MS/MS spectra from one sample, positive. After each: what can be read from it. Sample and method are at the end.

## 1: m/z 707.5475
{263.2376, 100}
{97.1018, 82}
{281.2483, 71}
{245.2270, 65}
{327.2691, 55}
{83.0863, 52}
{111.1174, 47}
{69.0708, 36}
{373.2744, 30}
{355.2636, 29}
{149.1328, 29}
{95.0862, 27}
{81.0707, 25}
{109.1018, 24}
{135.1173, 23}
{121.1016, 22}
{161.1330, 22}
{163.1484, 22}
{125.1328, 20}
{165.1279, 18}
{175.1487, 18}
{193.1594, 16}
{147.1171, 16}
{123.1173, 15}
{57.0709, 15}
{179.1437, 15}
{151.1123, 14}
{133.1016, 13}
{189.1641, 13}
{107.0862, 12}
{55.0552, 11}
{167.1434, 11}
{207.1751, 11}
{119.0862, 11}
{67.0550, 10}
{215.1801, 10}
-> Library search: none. Ranked ion formulas (unconfirmed): C42H75O8+, score 0.84. The first would be C42H74O8 as [M+H]+. Assuming C42H75O8+: fragment formulas: 373.2744 C24H37O3+, 355.2636 C24H35O2+, 327.2691 C23H35O+, 281.2483 C18H33O2+, 263.2376 C18H31O+, 245.2270 C18H29+, 215.1801 C16H23+, 207.1751 C14H23O+, 193.1594 C13H21O+, 189.1641 C14H21+, 179.1437 C12H19O+, 175.1487 C13H19+, 167.1434 C11H19O+, 165.1279 C11H17O+, 163.1484 C12H19+, 161.1330 C12H17+, 151.1123 C10H15O+, 149.1328 C11H17+, 147.1171 C11H15+, 135.1173 C10H15+, 133.1016 C10H13+, 125.1328 C9H17+, 123.1173 C9H15+, 121.1016 C9H13+, 119.0862 C9H11+, 111.1174 C8H15+, 109.1018 C8H13+, 107.0862 C8H11+, 97.1018 C7H13+, 95.0862 C7H11+, 83.0863 C6H11+, 81.0707 C6H9+, 69.0708 C5H9+, 67.0550 C5H7+, 57.0709 C4H9+, 55.0552 C4H7+. tR 872 s.

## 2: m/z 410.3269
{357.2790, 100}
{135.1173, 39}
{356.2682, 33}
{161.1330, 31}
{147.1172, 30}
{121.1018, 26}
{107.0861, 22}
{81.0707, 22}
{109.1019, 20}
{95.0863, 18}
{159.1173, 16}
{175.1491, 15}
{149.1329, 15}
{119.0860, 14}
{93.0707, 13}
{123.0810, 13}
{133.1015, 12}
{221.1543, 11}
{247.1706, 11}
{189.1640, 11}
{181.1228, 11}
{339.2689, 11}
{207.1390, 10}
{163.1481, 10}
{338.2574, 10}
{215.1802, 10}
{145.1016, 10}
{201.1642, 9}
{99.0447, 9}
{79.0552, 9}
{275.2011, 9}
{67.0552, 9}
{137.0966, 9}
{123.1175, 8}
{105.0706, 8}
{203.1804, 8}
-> Likely Deoxycholic acid, CC(CCC(=O)O)C1CCC2C3CCC4CC(O)CCC4(C)C3CC(O)C12C or a close isomer (C24H40O4, [M+NH4]+). Likely class: Steroids and steroid derivatives. Estimated probability 0.80. tR 877 s.
Annotated peaks: m/z 67.0552 C5H7+ | m/z 79.0552 C6H7+ | m/z 81.0707 C6H9+ | m/z 93.0707 C7H9+ | m/z 95.0863 C7H11+ | m/z 99.0447 C5H7O2+ | m/z 105.0706 C8H9+ | m/z 107.0861 C8H11+ | m/z 109.1019 C8H13+ | m/z 119.0860 C9H11+ | m/z 121.1018 C9H13+ | m/z 123.0810 C8H11O+ | m/z 123.1175 C9H15+ | m/z 133.1015 C10H13+ | m/z 135.1173 C10H15+ | m/z 137.0966 C9H13O+ | m/z 145.1016 C11H13+ | m/z 147.1172 C11H15+ | m/z 149.1329 C11H17+ | m/z 159.1173 C12H15+ | m/z 161.1330 C12H17+ | m/z 163.1481 C12H19+ | m/z 175.1491 C13H19+ | m/z 181.1228 C11H17O2+ | m/z 189.1640 C14H21+ | m/z 201.1642 C15H21+ | m/z 203.1804 C15H23+ | m/z 207.1390 C13H19O2+ | m/z 215.1802 C16H23+ | m/z 221.1543 C14H21O2+ | m/z 339.2689 C24H35O+ | m/z 357.2790 C24H37O2+
Candidates for C24H40O4 [M+NH4]+, with the chance of each: Deoxycholic acid, CC(CCC(=O)O)C1CCC2C3CCC4CC(O)CCC4(C)C3CC(O)C12C 39% | Hyodeoxycholic acid, CC(CCC(=O)O)C1CCC2C3CC(O)C4CC(O)CCC4(C)C3CCC12C 8% | ChenoDeoxyCholic acid, CC(CCC(=O)O)C1CCC2C3C(O)CC4CC(O)CCC4(C)C3CCC12C 8% | CC(CCC(=O)O)C1CCC2C3CCC4CC(O)CCC4(C)C3C(O)CC12C 4% | 11beta,12beta-Dihydroxy-5beta-cholan-24-oic Acid, CC(CCC(=O)O)C1CCC2C3CCC4CCCCC4(C)C3C(O)C(O)C12C 4% | none of these 37%

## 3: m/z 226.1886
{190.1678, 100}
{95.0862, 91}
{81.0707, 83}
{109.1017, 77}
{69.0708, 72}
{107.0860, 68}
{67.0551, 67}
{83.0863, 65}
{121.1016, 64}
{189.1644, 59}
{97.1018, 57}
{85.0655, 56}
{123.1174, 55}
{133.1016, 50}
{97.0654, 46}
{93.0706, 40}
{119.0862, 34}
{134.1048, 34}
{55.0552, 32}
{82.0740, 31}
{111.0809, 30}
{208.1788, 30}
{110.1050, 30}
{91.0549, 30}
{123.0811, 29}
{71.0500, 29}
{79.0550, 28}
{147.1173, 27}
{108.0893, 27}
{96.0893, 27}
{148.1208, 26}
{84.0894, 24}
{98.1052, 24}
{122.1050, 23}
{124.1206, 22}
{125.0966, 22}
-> Composition C14H25O2+; not identified further. What was isolated is the M+1 isotope of that ion. Estimated probability 0.98. tR 879 s.

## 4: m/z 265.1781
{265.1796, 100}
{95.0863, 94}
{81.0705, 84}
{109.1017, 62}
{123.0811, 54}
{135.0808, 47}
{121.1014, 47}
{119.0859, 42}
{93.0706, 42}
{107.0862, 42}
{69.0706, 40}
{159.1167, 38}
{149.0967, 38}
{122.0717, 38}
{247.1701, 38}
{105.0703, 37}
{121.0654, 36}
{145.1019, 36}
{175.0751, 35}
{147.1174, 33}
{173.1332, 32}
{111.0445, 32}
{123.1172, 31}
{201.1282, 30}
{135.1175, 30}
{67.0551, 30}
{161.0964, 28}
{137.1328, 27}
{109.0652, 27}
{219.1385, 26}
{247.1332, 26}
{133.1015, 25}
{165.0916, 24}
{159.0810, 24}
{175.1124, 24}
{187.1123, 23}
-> Ion C14H26NaO3+, likely [M+Na]+ of C14H26O3; structure open. This ion alone may not settle the call. Estimated probability 0.87. tR 880 s.
Annotated peaks: m/z 67.0551 C5H7+ | m/z 69.0706 C5H9+ | m/z 81.0705 C6H9+ | m/z 93.0706 C7H9+ | m/z 95.0863 C7H11+ | m/z 105.0703 C8H9+ | m/z 107.0862 C8H11+ | m/z 109.0652 C7H9O+ | m/z 109.1017 C8H13+ | m/z 111.0445 C6H7O2+ | m/z 119.0859 C9H11+ | m/z 121.0654 C8H9O+ | m/z 121.1014 C9H13+ | m/z 123.0811 C8H11O+ | m/z 123.1172 C9H15+ | m/z 133.1015 C10H13+ | m/z 135.0808 C9H11O+ | m/z 135.1175 C10H15+ | m/z 137.1328 C10H17+ | m/z 145.1019 C11H13+ | m/z 147.1174 C11H15+ | m/z 159.1167 C12H15+ | m/z 173.1332 C13H17+ | m/z 265.1796 C14H26NaO3+ (precursor)

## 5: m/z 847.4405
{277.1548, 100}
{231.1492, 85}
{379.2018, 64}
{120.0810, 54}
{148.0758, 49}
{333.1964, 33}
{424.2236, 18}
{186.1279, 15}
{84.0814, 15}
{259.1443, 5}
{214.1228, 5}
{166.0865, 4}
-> Best ion formula, uncertain: C48H59N6O8+. Estimated probability 0.51. tR 889 s.
Annotated peaks: m/z 84.0814 C5H10N+ | m/z 120.0810 C8H10N+ | m/z 148.0758 C9H10NO+ | m/z 166.0865 C9H12NO2+ | m/z 186.1279 C13H16N+ | m/z 214.1228 C14H16NO+ | m/z 259.1443 C15H19N2O2+

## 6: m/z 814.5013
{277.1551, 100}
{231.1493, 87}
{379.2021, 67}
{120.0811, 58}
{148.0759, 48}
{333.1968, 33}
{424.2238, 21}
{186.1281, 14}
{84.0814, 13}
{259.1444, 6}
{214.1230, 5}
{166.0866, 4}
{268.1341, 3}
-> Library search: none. No confident formula. Small ions: 120.0811 C8H10N+, 84.0814 C5H10N+. Commonly read as 120.0811 (phenylalanine immonium), though other structures fit. tR 889 s.

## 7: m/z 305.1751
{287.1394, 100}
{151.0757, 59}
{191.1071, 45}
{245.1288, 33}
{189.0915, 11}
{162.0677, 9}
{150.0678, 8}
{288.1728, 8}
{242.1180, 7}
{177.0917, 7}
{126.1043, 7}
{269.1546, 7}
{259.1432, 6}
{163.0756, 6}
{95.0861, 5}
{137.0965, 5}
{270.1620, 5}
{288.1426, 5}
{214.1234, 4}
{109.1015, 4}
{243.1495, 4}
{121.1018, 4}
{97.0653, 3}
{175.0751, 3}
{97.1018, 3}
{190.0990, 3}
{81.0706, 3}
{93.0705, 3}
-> Best ion formula, uncertain: C18H25O4+. tR 899 s.

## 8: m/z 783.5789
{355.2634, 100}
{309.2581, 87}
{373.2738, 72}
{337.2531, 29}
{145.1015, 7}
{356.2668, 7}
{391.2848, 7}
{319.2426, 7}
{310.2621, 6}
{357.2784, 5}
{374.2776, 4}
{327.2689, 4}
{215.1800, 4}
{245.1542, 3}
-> Best ion formula, uncertain: C48H79O8+. This spectrum alone may not be enough to confirm it. Estimated probability 0.57. tR 912 s.
Annotated peaks: m/z 145.1015 C11H13+ | m/z 309.2581 C23H33+ | m/z 319.2426 C24H31+ | m/z 327.2689 C23H35O+ | m/z 337.2531 C24H33O+ | m/z 355.2634 C24H35O2+ | m/z 373.2738 C24H37O3+ | m/z 391.2848 C24H39O4+
Candidates for C48H78O8 [M+H]+, with the chance of each: CC(CCC(=O)O)C1CCC2C3C(O)CC4CC(OC(=O)CCC(C)C5CCC6C7C(O)CC8CC(O)CCC8(C)C7CC(O)C56C)CCC4(C)C3CCC12C 20% | CC(CCC(=O)OC1CCC2(C)C(C1)CC(O)C1C2CC(O)C2(C)C(C(C)CCC(=O)O)CCC12)C1CCC2C3CCC4CC(O)CCC4(C)C3CC(O)C12C 5% | CC(CCC(=O)OC1CCC2(C)C(C1)CC(O)C1C2CC(O)C2(C)C(C(C)CCC(=O)O)CCC12)C1CCC2C3C(O)CC4CC(O)CCC4(C)C3CCC12C 4% | none of these 71%

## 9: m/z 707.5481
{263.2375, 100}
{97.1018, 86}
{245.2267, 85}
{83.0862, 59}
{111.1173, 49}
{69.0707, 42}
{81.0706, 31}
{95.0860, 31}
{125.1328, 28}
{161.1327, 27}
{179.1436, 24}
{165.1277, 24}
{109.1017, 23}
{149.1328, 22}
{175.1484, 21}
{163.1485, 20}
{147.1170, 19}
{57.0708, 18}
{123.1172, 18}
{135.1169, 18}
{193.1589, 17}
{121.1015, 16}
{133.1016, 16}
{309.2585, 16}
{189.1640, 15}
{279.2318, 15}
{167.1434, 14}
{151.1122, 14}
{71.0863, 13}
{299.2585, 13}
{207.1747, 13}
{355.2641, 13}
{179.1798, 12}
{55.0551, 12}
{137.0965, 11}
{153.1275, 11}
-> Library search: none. Ranked ion formulas (unconfirmed): C42H75O8+, score 0.60. The first would be C42H74O8 as [M+H]+. Assuming C42H75O8+: main product ions: 355.2641 C24H35O2+, 309.2585 C23H33+, 299.2585 C18H35O3+, 279.2318 C18H31O2+, 263.2375 C18H31O+, 245.2267 C18H29+, 207.1747 C14H23O+, 193.1589 C13H21O+, 189.1640 C14H21+, 179.1798 C13H23+, 179.1436 C12H19O+, 175.1484 C13H19+, 167.1434 C11H19O+, 165.1277 C11H17O+, 163.1485 C12H19+, 161.1327 C12H17+, 153.1275 C10H17O+, 151.1122 C10H15O+, 149.1328 C11H17+, 147.1170 C11H15+, 137.0965 C9H13O+, 135.1169 C10H15+, 133.1016 C10H13+, 125.1328 C9H17+, 123.1172 C9H15+, 121.1015 C9H13+, 111.1173 C8H15+, 109.1017 C8H13+, 97.1018 C7H13+, 95.0860 C7H11+, 83.0862 C6H11+, 81.0706 C6H9+, 71.0863 C5H11+, 69.0707 C5H9+, 57.0708 C4H9+, 55.0551 C4H7+. tR 914 s.

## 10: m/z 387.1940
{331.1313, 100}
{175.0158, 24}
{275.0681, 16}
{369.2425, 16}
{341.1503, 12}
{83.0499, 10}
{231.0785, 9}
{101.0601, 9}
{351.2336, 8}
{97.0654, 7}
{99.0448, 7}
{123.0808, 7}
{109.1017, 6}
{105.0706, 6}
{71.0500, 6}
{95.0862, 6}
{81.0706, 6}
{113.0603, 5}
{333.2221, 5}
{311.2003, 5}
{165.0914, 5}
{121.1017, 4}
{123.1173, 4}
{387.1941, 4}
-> Best ion formula, uncertain: C21H27N2O5+. A better scan would help confirm this. Estimated probability 0.59. tR 918 s.
Annotated peaks: m/z 71.0500 C4H7O+ | m/z 81.0706 C6H9+ | m/z 83.0499 C5H7O+ | m/z 95.0862 C7H11+ | m/z 97.0654 C6H9O+ | m/z 99.0448 C5H7O2+ | m/z 101.0601 C5H9O2+ | m/z 105.0706 C8H9+ | m/z 109.1017 C8H13+ | m/z 113.0603 C6H9O2+ | m/z 121.1017 C9H13+ | m/z 123.0808 C8H11O+ | m/z 165.0914 C10H13O2+ | m/z 231.0785 C12H11N2O3+ | m/z 275.0681 C13H11N2O5+ | m/z 331.1313 C17H19N2O5+ | m/z 341.1503 C19H21N2O4+ | m/z 387.1941 C21H27N2O5+ (precursor)

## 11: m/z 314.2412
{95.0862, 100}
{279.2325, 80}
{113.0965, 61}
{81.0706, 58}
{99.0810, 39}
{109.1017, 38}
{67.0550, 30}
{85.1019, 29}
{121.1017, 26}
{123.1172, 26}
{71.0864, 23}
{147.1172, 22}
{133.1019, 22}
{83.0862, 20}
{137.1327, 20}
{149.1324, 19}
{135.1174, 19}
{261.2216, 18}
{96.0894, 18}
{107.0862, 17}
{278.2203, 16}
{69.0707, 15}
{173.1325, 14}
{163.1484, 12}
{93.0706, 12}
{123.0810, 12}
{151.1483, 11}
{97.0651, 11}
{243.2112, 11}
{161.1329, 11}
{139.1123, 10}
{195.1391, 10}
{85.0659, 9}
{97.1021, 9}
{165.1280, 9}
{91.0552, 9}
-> Best ion formula, uncertain: C18H33O4+. What was isolated is the M+1 isotope of that ion. Estimated probability 0.73. tR 933 s.

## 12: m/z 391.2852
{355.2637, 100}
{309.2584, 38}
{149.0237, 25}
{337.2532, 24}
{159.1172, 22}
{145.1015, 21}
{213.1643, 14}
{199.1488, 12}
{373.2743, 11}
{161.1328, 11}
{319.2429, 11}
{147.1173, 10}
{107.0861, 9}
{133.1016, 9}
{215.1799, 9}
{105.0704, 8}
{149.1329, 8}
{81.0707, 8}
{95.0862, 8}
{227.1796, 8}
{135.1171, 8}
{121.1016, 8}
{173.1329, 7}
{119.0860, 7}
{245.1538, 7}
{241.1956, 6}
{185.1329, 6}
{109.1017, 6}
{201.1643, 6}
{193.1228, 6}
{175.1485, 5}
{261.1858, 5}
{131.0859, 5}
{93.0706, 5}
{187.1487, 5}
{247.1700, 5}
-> Likely 12-Ketolithocholic acid, CC(CCC(=O)O)C1CCC2C3CCC4CC(O)CCC4(C)C3CC(=O)C12C or a close isomer (C24H38O4, [M+H]+). Estimated probability 0.74. tR 937 s.
Annotated peaks: m/z 81.0707 C6H9+ | m/z 93.0706 C7H9+ | m/z 95.0862 C7H11+ | m/z 105.0704 C8H9+ | m/z 107.0861 C8H11+ | m/z 109.1017 C8H13+ | m/z 119.0860 C9H11+ | m/z 121.1016 C9H13+ | m/z 131.0859 C10H11+ | m/z 133.1016 C10H13+ | m/z 135.1171 C10H15+ | m/z 145.1015 C11H13+ | m/z 147.1173 C11H15+ | m/z 149.0237 C8H5O3+ | m/z 149.1329 C11H17+ | m/z 159.1172 C12H15+ | m/z 161.1328 C12H17+ | m/z 173.1329 C13H17+ | m/z 175.1485 C13H19+ | m/z 185.1329 C14H17+ | m/z 187.1487 C14H19+ | m/z 193.1228 C12H17O2+ | m/z 199.1488 C15H19+ | m/z 201.1643 C15H21+ | m/z 213.1643 C16H21+ | m/z 215.1799 C16H23+ | m/z 227.1796 C17H23+ | m/z 241.1956 C18H25+ | m/z 245.1538 C16H21O2+ | m/z 247.1700 C16H23O2+ | m/z 261.1858 C17H25O2+ | m/z 309.2584 C23H33+ | m/z 319.2429 C24H31+ | m/z 337.2532 C24H33O+ | m/z 355.2637 C24H35O2+ | m/z 373.2743 C24H37O3+
Candidates for C24H38O4 [M+H]+, with the chance of each: 12-Ketolithocholic acid, CC(CCC(=O)O)C1CCC2C3CCC4CC(O)CCC4(C)C3CC(=O)C12C 28% | 3beta-Hydroxy-11-oxo-5beta-cholan-24-oic Acid, CC(CCC(=O)O)C1CCC2C3CCC4CC(O)CCC4(C)C3C(=O)CC12C 12% | 3alpha,7beta-Dihydroxy-5beta-chol-22-en-24-oic Acid, CC(C=CC(=O)O)C1CCC2C3C(O)CC4CC(O)CCC4(C)C3CCC12C 6% | 7beta-Hydroxy-12-oxo-5beta-cholan-24-oic Acid, CC(CCC(=O)O)C1CCC2C3C(O)CC4CCCCC4(C)C3CC(=O)C12C 5% | none of these 49%

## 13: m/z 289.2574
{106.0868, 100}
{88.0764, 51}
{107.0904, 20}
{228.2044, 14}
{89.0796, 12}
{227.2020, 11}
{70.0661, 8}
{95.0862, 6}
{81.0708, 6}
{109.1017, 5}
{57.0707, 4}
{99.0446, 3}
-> Likely Lauryl diethanolamide, CCCCCCCCCCCC(=O)N(CCO)CCO or a close isomer (C16H33NO3, [M+H]+). What was isolated is the M+1 isotope of that ion. Estimated probability 0.76. tR 942 s.

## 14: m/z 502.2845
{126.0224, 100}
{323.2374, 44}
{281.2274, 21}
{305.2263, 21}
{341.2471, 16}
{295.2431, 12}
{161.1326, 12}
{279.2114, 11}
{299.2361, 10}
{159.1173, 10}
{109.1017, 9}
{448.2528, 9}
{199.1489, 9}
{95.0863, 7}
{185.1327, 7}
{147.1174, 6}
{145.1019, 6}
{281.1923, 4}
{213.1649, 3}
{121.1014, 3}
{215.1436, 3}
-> Ion C25H44NO7S+, likely [M+H]+ of C25H43NO7S; structure open. Estimated probability 0.96. tR 971 s.
Annotated peaks: m/z 95.0863 C7H11+ | m/z 109.1017 C8H13+ | m/z 126.0224 C2H8NO3S+ | m/z 145.1019 C11H13+ | m/z 147.1174 C11H15+ | m/z 159.1173 C12H15+ | m/z 161.1326 C12H17+ | m/z 185.1327 C14H17+ | m/z 199.1489 C15H19+ | m/z 295.2431 C22H31+ | m/z 305.2263 C23H29+ | m/z 323.2374 C23H31O+ | m/z 448.2528 C25H38NO4S+
Candidates for C25H43NO7S [M+H]+, with the chance of each: CC(CC(=O)NCCS(=O)(=O)O)C1CCC2C3C(O)C(O)C4CC(O)CCC4(C)C3CCC12C (in silico) 12% | none of these 88%

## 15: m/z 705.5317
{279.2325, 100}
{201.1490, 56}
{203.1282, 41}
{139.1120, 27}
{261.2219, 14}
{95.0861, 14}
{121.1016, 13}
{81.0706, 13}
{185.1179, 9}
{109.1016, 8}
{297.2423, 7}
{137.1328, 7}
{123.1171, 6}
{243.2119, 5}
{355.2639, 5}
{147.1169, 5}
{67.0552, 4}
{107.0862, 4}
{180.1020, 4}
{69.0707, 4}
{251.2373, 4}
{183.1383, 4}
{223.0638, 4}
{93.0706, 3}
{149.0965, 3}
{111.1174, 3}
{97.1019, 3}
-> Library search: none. Ranked ion formulas (unconfirmed): C42H73O8+, score 0.85. The first would be C42H72O8 as [M+H]+. Assuming C42H73O8+: fragment formulas: 355.2639 C24H35O2+, 297.2423 C18H33O3+, 279.2325 C18H31O2+, 261.2219 C18H29O+, 243.2119 C18H27+, 203.1282 C10H19O4+, 201.1490 C11H21O3+, 185.1179 C10H17O3+, 147.1169 C11H15+, 139.1120 C9H15O+, 137.1328 C10H17+, 123.1171 C9H15+, 121.1016 C9H13+, 109.1016 C8H13+, 107.0862 C8H11+, 95.0861 C7H11+, 81.0706 C6H9+, 67.0552 C5H7+. tR 974 s.

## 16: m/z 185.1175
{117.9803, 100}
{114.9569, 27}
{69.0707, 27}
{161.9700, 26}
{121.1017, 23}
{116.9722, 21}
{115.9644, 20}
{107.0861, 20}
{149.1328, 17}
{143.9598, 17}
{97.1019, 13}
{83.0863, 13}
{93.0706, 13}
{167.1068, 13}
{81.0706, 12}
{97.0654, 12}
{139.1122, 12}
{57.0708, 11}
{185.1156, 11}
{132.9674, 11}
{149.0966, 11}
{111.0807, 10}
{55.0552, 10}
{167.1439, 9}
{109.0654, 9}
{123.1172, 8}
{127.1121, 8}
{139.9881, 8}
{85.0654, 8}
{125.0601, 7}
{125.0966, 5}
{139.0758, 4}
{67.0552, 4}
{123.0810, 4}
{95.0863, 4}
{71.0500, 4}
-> Ion C10H17O3+, likely [M+H]+ of C10H16O3; structure open. Much of the strong signal is not assigned to this ion. tR 976 s.

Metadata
Sample origin: Mus musculus
MS platform: Q-Exactive
Preparation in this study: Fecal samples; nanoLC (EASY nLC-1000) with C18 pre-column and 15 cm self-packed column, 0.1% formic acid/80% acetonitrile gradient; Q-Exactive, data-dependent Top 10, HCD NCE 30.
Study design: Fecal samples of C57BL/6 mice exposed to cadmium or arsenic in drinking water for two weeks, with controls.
Medium: drinking water
Method: nanoLC Q-Exactive positive DDA
Material: feces
Time: 2 weeks exposure
Strain: C57BL/6
Study: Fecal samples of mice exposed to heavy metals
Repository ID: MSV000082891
